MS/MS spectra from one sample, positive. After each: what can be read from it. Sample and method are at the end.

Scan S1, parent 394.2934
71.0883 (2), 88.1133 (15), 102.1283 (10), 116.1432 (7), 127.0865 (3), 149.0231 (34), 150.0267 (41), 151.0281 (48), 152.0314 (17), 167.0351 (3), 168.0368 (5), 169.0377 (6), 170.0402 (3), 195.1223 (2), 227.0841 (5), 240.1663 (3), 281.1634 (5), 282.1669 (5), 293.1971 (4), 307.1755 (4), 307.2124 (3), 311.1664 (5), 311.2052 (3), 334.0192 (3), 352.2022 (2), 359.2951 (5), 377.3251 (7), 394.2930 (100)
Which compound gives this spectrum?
Low-mass fragments fit 116.1432 C7H18N+, 102.1283 C6H16N+, 88.1133 C5H14N+. Observed at 12.2 min.

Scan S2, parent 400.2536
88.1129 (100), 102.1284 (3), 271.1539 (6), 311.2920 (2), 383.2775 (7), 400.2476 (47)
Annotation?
Candidate ion formulas, none certain: C17H38NO9+ (56% of fragment height). Low-mass fragments fit 88.1129 C5H14N+. Observed at 13.5 min.

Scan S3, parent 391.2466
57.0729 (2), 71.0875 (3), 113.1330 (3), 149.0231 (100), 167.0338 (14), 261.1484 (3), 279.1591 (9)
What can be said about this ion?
Candidate ion formulas, none certain: C23H35O5+ (87% of fragment height). If right, neutral C23H34O5, [M+H]+. If C23H35O5+: fragments: 279.1591 C16H23O4+, 167.0338 C8H7O4+, 149.0231 C8H5O3+. Observed at 12.6 min.

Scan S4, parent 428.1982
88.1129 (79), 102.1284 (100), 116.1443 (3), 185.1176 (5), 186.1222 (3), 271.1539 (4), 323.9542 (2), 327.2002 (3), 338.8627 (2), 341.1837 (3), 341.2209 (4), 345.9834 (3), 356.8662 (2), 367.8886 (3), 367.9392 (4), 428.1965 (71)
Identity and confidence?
Candidate ion formulas, none certain: C23H30N3O3S+ (67% of fragment height). Low-mass fragments fit 102.1284 C6H16N+, 88.1129 C5H14N+. Observed at 12.0 min.

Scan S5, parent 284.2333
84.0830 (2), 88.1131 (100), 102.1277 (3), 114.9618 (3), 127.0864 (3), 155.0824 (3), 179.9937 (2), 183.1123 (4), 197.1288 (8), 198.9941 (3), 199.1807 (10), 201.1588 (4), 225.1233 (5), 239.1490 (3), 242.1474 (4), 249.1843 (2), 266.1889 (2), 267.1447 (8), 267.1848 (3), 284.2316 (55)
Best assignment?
Candidate ion formulas, none certain: C15H30N3O2+ (60% of fragment height). Low-mass fragments fit 88.1131 C5H14N+. Observed at 12.3 min.

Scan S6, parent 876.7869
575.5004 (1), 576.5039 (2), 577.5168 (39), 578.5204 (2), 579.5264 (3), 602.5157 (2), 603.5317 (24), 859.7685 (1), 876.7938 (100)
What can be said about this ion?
Tentative composition C55H104NO6+. Observed at 12.0 min.

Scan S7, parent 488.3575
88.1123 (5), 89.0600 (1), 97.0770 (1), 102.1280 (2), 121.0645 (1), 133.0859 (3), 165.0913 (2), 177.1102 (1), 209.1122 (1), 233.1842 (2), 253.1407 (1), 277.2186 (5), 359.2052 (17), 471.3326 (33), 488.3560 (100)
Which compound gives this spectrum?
Tentatively CC(C)(C)CC(C)(C)c1ccc(OCCOCCOCCOCCOCCOCCO)cc1 or a related isomer (C26H46O7, [M+NH4]+). Class: Benzene and substituted derivatives. Observed at 14.2 min.
Fragment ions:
  165.0913 C10H13O2+
  359.2052 C18H31O7+ loss of C8H19N
  471.3326 C26H47O7+ loss of NH3
  488.3560 precursor
Possible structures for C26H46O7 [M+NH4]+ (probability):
  CC(C)(C)CC(C)(C)c1ccc(OCCOCCOCCOCCOCCOCCO)cc1 (0.45)
  something else (0.55)

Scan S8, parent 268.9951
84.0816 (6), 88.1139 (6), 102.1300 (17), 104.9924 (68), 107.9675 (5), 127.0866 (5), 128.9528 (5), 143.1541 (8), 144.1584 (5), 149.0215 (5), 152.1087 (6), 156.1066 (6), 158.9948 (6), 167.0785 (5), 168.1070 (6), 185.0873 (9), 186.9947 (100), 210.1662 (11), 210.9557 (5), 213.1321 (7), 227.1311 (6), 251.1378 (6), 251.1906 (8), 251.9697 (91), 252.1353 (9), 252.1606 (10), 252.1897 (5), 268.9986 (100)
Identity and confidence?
Candidate ion formulas, none certain: C8H5N4O5S+ (37% of fragment height). Losses from the precursor: NH3 to 251.9697. Observed at 12.9 min.

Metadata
Species: Homo sapiens
Material: plasma
Method: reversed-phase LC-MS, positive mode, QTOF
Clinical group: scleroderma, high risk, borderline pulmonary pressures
Treatment: peak exercise
Title: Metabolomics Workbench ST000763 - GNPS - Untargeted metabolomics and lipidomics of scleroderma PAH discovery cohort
